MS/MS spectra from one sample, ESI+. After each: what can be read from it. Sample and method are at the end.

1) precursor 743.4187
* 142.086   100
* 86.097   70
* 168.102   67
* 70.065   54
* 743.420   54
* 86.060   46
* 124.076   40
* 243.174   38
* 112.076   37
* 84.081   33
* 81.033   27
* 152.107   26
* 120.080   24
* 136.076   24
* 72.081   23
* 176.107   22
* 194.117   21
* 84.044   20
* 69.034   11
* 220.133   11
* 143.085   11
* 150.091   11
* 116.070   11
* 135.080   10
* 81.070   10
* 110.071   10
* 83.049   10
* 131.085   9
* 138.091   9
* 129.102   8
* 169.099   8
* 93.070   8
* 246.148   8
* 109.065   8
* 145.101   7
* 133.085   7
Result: Small ions: 145.101 C11H13+, 143.085 C11H11+, 142.086 C7H12NO2+, 138.091 C8H12NO+, 136.076 C8H10NO+, 131.085 C10H11+, 124.076 C7H10NO+, 120.080 C8H10N+, 116.070 C5H10NO2+, 112.076 C6H10NO+, 110.071 C5H8N3+, 109.065 C7H9O+, 93.070 C7H9+, 86.097 C5H12N+, 86.060 C4H8NO+, 84.081 C5H10N+, 84.044 C4H6NO+, 83.049 C5H7O+, 81.070 C6H9+, 81.033 C5H5O+, 72.081 C4H10N+, 70.065 C4H8N+, 69.034 C4H5O+. Commonly read as 136.076 (tyrosine immonium), 120.080 (phenylalanine immonium), 86.097 (leucine or isoleucine immonium), though other structures fit. It comes off at 207 s.

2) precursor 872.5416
* 89.060   100 (C4H9O2+ from *CCOCCO)
* 133.086   54 (C6H13O3+ from *CCOCCOCCO)
* 87.044   21 (C4H7O2+)
* 177.112   13 (C8H17O4+ from *CCOCCOCCOCCO)
* 131.070   5 (C6H11O3+)
* 175.096   3
* 447.348   3
* 107.070   3
* 73.065   3
* 117.091   3
* 73.029   2
* 90.063   1
* 221.139   1
* 134.089   1
* 113.060   1
* 219.123   1
* 70.065   1
Result: [M+NH4]+ of C38H78O20, probably OCCOCCOCCOCCOCCOCCOCCOCCOCCOCCOCCOCCOCCOCCOCCOCCOCCOCCOCCO. Class: Organooxygen compounds. It comes off at 208 s.
Candidates for C38H78O20 [M+NH4]+, with the chance of each: OCCOCCOCCOCCOCCOCCOCCOCCOCCOCCOCCOCCOCCOCCOCCOCCOCCOCCOCCO, p=0.73 | something else, p=0.27

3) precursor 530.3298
* 280.150   100
* 389.240   67
* 86.096   54 (C5H12N+)
* 84.081   48 (C5H10N+)
* 70.065   40 (C4H8N+)
* 72.081   25 (C4H10N+)
* 136.076   25 (C8H10NO+)
* 89.060   23
* 117.070   20 (C9H9+)
* 129.102   19 (C6H13N2O+)
* 69.034   19 (C4H5O+)
* 120.081   17
* 110.071   15 (C5H8N3+)
* 194.118   14 (C11H16NO2+)
* 116.071   12 (C5H10NO2+)
* 106.065   12 (C7H8N+)
* 84.045   11 (C4H6NO+)
* 350.208   10
* 165.055   10
* 86.060   9 (C4H8NO+)
* 182.081   9
* 124.112   9 (C8H14N+)
* 180.102   8 (C10H14NO2+)
* 281.154   8
* 133.086   8
* 81.034   7
* 390.243   5
* 102.055   4 (C4H8NO2+)
* 111.044   4 (C6H7O2+)
* 74.060   4 (C3H8NO+)
* 173.129   4
* 130.087   4
* 198.059   4
* 309.207   4
* 56.050   3
* 87.044   3
Result: Best ion formula, uncertain: C29H42F2N5O2+. It comes off at 209 s.
Candidates for C29H41F2N5O2 [M+H]+, with the chance of each: CC(C)c1nnc(CO)n1C1CC2CCC(C1)N2CCC(NC(=O)C1CCC(F)(F)CC1)c1ccccc1, p=0.22 | Cc1nnc(C(C)(C)O)n1C1CC2CCC(C1)N2CCC(NC(=O)C1CCC(F)(F)CC1)c1ccccc1 (in silico), p=0.05 | Cc1nnc(C(C)CO)n1C1CC2CCC(C1)N2CCC(NC(=O)C1CCC(F)(F)CC1)c1ccccc1 (in silico), p=0.04 | something else, p=0.69

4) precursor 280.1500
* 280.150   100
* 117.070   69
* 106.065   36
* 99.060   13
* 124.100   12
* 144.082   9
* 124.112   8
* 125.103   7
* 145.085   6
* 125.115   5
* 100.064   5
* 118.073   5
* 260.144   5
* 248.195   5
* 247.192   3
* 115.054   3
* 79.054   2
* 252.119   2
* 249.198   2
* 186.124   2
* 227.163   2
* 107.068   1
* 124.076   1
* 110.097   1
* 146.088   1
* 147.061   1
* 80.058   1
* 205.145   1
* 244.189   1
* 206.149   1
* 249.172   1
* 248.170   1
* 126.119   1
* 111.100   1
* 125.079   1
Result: Small ions: 124.112 C8H14N+. Tentative formulas, best first: C10H22N3O6+ (62% of fragment height). It comes off at 211 s.

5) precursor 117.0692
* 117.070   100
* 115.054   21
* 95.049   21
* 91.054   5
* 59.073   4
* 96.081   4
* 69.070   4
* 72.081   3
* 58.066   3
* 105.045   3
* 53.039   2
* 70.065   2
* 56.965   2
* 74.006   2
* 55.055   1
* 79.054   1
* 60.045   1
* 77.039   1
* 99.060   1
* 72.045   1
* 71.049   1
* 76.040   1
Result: Best ion formula, uncertain: C9H9+. This spectrum alone may not be enough to confirm it. It comes off at 211 s.

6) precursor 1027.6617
* 389.240   100
* 280.150   94
* 514.335   15
* 124.112   12 (C8H14N+)
* 117.070   11 (C9H9+)
* 106.065   8 (C7H8N+)
* 390.243   8
* 281.153   5
* 260.144   2
* 515.338   1
* 252.119   1
* 110.096   1
Result: [2M+H]+ of C29H41F2N5O; best candidate, uncertain: Maraviroc, Cc1nnc(C(C)C)n1C1CC2CCC(C1)N2CCC(NC(=O)C1CCC(F)(F)CC1)c1ccccc1. This ion alone may not settle the call. It comes off at 212 s.

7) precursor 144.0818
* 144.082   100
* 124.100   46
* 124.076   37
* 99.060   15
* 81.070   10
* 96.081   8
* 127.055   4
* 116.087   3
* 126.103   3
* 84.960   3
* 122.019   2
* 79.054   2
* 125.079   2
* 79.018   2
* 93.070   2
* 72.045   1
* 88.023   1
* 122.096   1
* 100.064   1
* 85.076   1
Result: Neutral losses: HF to 124.076, CH3NO to 99.060. Small ions: 124.076 C7H10NO+. It comes off at 212 s.

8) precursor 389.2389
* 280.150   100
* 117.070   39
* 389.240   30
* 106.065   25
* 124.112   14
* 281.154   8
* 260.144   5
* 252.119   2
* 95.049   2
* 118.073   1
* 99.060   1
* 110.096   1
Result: Small ions: 124.112 C8H14N+, 117.070 C9H9+, 106.065 C7H8N+. Tentative formulas, best first: C17H33N4O6+ (83% of fragment height). It comes off at 214 s.

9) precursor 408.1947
* 172.006   100 (C6H6NO3S+)
* 408.195   33 (C20H30N3O4S+ (precursor))
* 257.095   21 (C11H17N2O3S+ (C9H13NO lost))
* 124.039   20 (C6H6NO2+)
* 108.044   20 (C6H6NO+)
* 220.170   16 (C14H22NO+ (C6H8N2O3S lost))
* 237.196   14 (C14H25N2O+ (C6H5NO3S lost))
* 120.081   14 (C8H10N+)
* 202.159   13 (C14H20N+)
* 86.097   11 (C5H12N+)
* 146.097   9 (C10H12N+)
* 164.107   7 (C10H14NO+)
* 113.107   7 (C6H13N2+)
* 129.070   6 (C10H9+)
* 173.010   4
* 127.123   2
* 114.115   2
* 200.143   2
* 100.112   2
* 201.151   2
* 158.096   2
* 219.186   2
* 80.049   1
* 116.107   1
* 203.163   1
* 221.173   1
* 57.070   1
* 70.029   1
* 134.096   1
* 91.054   1
Result: [M+H]+ of C20H29N3O4S; a weak lead is CC(C)CN(CC(O)C(N)Cc1ccccc1)S(=O)(=O)c1ccc(N)c(O)c1 or something close to it. Class: Benzene and substituted derivatives. It comes off at 215 s.
Candidates for C20H29N3O4S [M+H]+, with the chance of each: CC(C)CN(CC(O)C(N)Cc1ccccc1)S(=O)(=O)c1ccc(N)c(O)c1, p=0.27 | CC(C)CN(CC(O)C(N)Cc1ccccc1)S(=O)(=O)c1ccc(O)c(N)c1, p=0.11 | CC(C)CN(CC(O)C(N)Cc1ccccc1)S(=O)(=O)c1ccc(NO)cc1, p=0.04 | something else, p=0.58

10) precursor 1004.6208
* 89.060   100 (C4H9O2+ from *CCOCCO)
* 133.086   57 (C6H13O3+ from *CCOCCOCCO)
* 87.044   28 (C4H7O2+)
* 177.112   11 (C8H17O4+ from *CCOCCOCCOCCO)
* 131.071   6 (C6H11O3+)
* 175.096   4 (C8H15O4+)
* 73.065   4
* 447.345   4
* 113.060   3
* 107.070   3
* 117.091   2
* 134.089   1
* 73.029   1
* 86.096   1
* 69.034   1
* 84.081   1
Result: [M+NH4]+ of C44H90O23, probably OCCOCCOCCOCCOCCOCCOCCOCCOCCOCCOCCOCCOCCOCCOCCOCCOCCOCCOCCOCCOCCOCCO. Class: Organooxygen compounds. It comes off at 217 s.
Candidates for C44H90O23 [M+NH4]+, with the chance of each: OCCOCCOCCOCCOCCOCCOCCOCCOCCOCCOCCOCCOCCOCCOCCOCCOCCOCCOCCOCCOCCOCCO, p=0.75 | something else, p=0.25

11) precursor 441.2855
* 250.159   100 (C18H20N+ (C7H17N3O3 lost))
* 268.169   36 (C18H22NO+ (C7H15N3O2 lost))
* 285.195   35 (C18H25N2O+ (C7H12N2O2 lost))
* 72.081   24 (C4H10N+)
* 120.081   17 (C8H10N+)
* 384.264   15 (C23H34N3O2+ (C2H3NO lost))
* 366.254   12 (C23H32N3O+ (C2H5NO2 lost))
* 441.286   11 (C25H37N4O3+ (precursor))
* 129.102   10 (C6H13N2O+)
* 251.162   8
* 117.070   7 (C9H9+)
* 247.180   5 (C15H23N2O+ (C10H14N2O2 lost))
* 91.054   5 (C7H7+)
* 157.097   4
* 286.199   3
* 269.172   3
* 410.243   3
* 423.276   3
* 105.070   3
* 295.180   3
* 129.070   2
* 267.185   2
* 148.112   2
* 131.085   2
* 392.233   2
* 385.268   2
* 117.102   2
* 367.253   1
* 55.055   1
* 146.097   1
* 150.092   1
* 375.207   1
Result: C25H37N4O3+; most likely C25H36N4O3 as [M+H]+. No structure assigned. Class: Carboxylic acids and derivatives. It comes off at 219 s.
Candidates for C25H36N4O3 [M+H]+, with the chance of each: CNC(=O)NC(C(=O)NC(Cc1ccccc1)CC(O)C(N)Cc1ccccc1)C(C)C (in silico), p=0.17 | something else, p=0.83

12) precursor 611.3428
* 468.249   100 (C26H34N3O5+ (C7H13NO2 lost))
* 344.174   82 (C19H24N2O4+•)
* 593.334   38 (C33H45N4O6+ (H2O lost))
* 89.060   38
* 84.081   38 (C5H10N+)
* 86.097   33 (C5H12N+)
* 343.165   29 (C19H23N2O4+)
* 70.066   26 (C4H8N+)
* 69.034   25 (C4H5O+)
* 301.154   25 (C17H21N2O3+)
* 133.086   21
* 284.138   20 (C16H18N3O2+)
* 72.081   20 (C4H10N+)
* 180.102   19 (C10H14NO2+)
* 469.253   19
* 187.090   17
* 579.313   16
* 155.027   15
* 120.081   14 (C8H10N+)
* 218.099   14
* 301.190   13 (C18H25N2O2+)
* 360.164   11 (C14H24N4O7+•)
* 169.080   11
* 329.149   11 (C18H21N2O4+)
* 261.159   11 (C15H21N2O2+)
* 579.812   9
* 240.112   9
* 467.238   9
* 213.069   9 (C17H9+)
* 87.044   9 (C4H7O2+)
* 116.071   9 (C5H10NO2+)
* 245.128   8 (C14H17N2O2+)
* 136.075   8 (C8H10NO+)
* 55.055   8 (C4H7+)
* 84.044   8 (C4H6NO+)
* 126.091   8 (C7H12NO+)
Result: C33H47N4O7+; most likely C33H46N4O7 as [M+H]+. No structure assigned. Class: Tetrapyrroles and derivatives. A better scan would help confirm this. It comes off at 223 s.

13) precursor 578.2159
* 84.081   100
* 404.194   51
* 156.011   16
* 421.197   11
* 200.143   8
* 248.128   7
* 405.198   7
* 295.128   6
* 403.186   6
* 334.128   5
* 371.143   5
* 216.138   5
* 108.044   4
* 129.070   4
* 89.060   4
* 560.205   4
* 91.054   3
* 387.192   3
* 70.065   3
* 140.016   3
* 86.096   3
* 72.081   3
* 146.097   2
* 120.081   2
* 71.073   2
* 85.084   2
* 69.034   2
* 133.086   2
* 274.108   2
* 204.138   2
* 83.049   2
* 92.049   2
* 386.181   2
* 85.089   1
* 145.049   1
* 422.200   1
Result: Small ions: 84.081 C5H10N+. Commonly read as 84.081 (lysine or pipecolate immonium), though other structures fit. Tentative formulas, best first: C27H36N3O9S+ (100% of fragment height). It comes off at 227 s.

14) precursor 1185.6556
* 344.172   100 (C17H22N5O3+)
* 343.165   63
* 593.333   42
* 345.175   10
* 468.249   10
* 592.322   9
* 469.257   6
* 591.317   6
* 594.337   5
Result: C66H89N8O12+; most likely C33H44N4O6 as [2M+H]+. No structure assigned. Class: Tetrapyrroles and derivatives. This ion alone may not settle the call. It comes off at 232 s.

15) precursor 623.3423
* 466.233   100 (C26H32N3O5+ (C8H15NO2 lost))
* 299.138   68 (C17H19N2O3+)
* 86.097   56 (C5H12N+)
* 373.176   48 (C20H25N2O5+)
* 69.034   40 (C4H5O+)
* 89.060   36
* 70.065   36 (C4H8N+)
* 84.081   35 (C5H10N+)
* 86.060   32 (C4H8NO+)
* 591.316   24 (C33H43N4O6+ (CH4O lost))
* 120.081   21 (C8H10N+)
* 343.165   20 (C19H23N2O4+)
* 467.239   20
* 72.081   19 (C4H10N+)
* 301.155   19 (C17H21N2O3+)
* 166.087   16 (C9H12NO2+)
* 374.183   16 (C20H26N2O5+•)
* 344.171   15 (C16H26NO7+)
* 84.045   15 (C4H6NO+)
* 129.102   15 (C6H13N2O+)
* 133.086   15
* 116.071   9 (C5H10NO2+)
* 110.071   9 (C5H8N3+)
* 81.034   9 (C5H5O+)
* 465.223   8
* 124.076   8 (C7H10NO+)
* 136.076   8 (C8H10NO+)
* 60.056   7
* 180.102   7 (C10H14NO2+)
* 140.108   6 (C8H14NO+)
* 498.260   6 (C27H36N3O6+ (C7H11NO lost))
* 112.076   6 (C6H10NO+)
* 349.210   5
* 303.169   5 (C17H23N2O3+)
* 303.134   5 (C16H19N2O4+)
* 131.085   5 (C10H11+)
Result: C34H47N4O7+; most likely C34H46N4O7 as [M+H]+. No structure assigned. Class: Tetrapyrroles and derivatives. It comes off at 233 s.

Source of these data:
Species: Homo sapiens
MS platform: Q Exactive
Method: C18 RP UHPLC positive, Q Exactive
Treatment: stored in buffer
Material: stool
Title: Neurogerm Core buffer-stored samples.
